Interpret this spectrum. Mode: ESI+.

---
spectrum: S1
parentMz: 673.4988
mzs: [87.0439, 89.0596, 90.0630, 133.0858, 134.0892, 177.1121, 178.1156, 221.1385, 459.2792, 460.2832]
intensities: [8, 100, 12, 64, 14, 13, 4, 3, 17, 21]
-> Fragments with one fitting formula: 89.0596 C4H9O2+, 87.0439 C4H7O2+. Commonly read as 89.0596 (polyethylene glycol unit), though other structures fit. Retention 680 s.

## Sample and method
Sample origin: Escherichia coli
Acquired on: Orbitrap ID-X
Study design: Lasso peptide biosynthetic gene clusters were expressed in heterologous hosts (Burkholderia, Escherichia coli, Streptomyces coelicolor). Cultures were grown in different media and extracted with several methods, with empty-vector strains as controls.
Sample metadata: extract: XAD resin; method: Orbitrap ID-X LC-MS/MS
Project: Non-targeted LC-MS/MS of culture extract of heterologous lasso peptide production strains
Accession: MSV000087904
